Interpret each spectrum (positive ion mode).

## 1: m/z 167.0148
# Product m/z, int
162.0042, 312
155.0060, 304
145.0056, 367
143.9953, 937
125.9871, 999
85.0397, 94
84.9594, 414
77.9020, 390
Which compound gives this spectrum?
Likely calcium adduct ion: CaC5H7N2O2+. RT = 5.0 min

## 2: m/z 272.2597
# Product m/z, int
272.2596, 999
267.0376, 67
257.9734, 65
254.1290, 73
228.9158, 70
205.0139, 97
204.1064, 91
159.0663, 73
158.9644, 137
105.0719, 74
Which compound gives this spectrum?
The ion is C16H34NO2+. A better scan would help confirm this. RT = 5.1 min

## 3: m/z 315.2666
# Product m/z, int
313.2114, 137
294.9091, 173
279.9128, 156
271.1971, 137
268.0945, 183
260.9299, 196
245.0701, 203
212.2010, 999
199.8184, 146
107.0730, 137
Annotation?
The ion is C17H35N2O3+. A better scan would help confirm this. Some main peaks are unassigned, so the spectrum may be mixed. RT = 4.1 min

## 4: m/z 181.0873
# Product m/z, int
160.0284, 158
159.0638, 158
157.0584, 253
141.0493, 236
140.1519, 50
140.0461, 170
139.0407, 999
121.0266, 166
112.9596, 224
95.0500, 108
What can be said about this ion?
Tentatively Propylparaben, CCCOC(=O)c1ccc(O)cc1 (C10H12O3, [M+H]+). Some main peaks are unassigned, so the spectrum may be mixed. RT = 4.3 min

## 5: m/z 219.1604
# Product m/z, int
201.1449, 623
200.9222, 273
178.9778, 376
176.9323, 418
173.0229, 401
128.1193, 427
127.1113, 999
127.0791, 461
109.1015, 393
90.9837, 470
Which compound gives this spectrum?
[M+H]+ of MG 8:0, C11H22O4. Some main peaks are unassigned, so the spectrum may be mixed. RT = 4.3 min

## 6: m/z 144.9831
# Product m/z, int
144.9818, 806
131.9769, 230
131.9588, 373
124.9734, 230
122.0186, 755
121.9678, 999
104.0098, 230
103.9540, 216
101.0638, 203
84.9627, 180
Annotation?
Likely iron adduct ion: FeC3H7NO2+. RT = 5.1 min

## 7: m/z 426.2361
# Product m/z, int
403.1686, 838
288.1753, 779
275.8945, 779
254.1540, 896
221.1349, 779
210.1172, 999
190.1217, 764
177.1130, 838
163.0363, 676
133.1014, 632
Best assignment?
Low-mass fragments fit 133.1014 C10H13+. RT = 3.9 min

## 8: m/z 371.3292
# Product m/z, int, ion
371.3270, 289, C21H43N2O3+ precursor
369.7049, 34, 
369.1336, 36, 
354.1884, 34, 
320.9065, 31, 
299.9475, 41, 
291.9857, 31, 
270.2603, 34, 
269.2675, 223, 
268.2633, 999, C17H34NO+
Annotation?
Best ion formula, uncertain: C21H43N2O3+. A better scan would help confirm this. RT = 5.2 min

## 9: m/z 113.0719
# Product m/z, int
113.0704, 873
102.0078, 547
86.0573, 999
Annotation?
Best ion formula, uncertain: C5H9N2O+. A better scan would help confirm this. RT = 4.6 min

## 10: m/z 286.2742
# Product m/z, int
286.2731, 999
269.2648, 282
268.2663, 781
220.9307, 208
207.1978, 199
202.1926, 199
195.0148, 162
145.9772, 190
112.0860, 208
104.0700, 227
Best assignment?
Best ion formula, uncertain: C17H36NO2+. A better scan would help confirm this. RT = 5.2 min

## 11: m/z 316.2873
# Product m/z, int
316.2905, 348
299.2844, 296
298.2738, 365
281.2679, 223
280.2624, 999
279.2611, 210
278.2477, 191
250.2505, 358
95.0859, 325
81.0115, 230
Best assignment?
The ion is C18H38NO3+. RT = 4.9 min

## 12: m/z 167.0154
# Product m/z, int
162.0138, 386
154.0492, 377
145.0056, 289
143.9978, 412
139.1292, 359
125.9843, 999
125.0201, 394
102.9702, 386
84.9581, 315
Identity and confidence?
Likely calcium adduct ion: CaC5H7N2O2+. A better scan would help confirm this. RT = 4.5 min

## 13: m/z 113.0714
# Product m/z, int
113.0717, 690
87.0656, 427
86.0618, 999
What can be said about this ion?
Best ion formula, uncertain: C5H9N2O+. A better scan would help confirm this. Some main peaks are unassigned, so the spectrum may be mixed. RT = 4.0 min

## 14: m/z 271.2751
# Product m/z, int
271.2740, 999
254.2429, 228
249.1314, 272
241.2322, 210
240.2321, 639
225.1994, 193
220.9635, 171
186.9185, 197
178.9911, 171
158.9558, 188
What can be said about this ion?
Best ion formula, uncertain: C16H35N2O+. A better scan would help confirm this. RT = 4.7 min

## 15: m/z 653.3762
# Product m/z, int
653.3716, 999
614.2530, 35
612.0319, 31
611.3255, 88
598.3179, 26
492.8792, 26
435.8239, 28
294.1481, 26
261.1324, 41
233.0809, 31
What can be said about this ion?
Neutral losses: C3H6 to 611.3255. RT = 3.7 min

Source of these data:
Source: Homo sapiens
Mass spectrometer: maXis
Sample: method: C18 reverse phase, ESI positive, maXis; clinical group: healthy; extract: ethanol-water (1:1); material: hand skin swab
Project: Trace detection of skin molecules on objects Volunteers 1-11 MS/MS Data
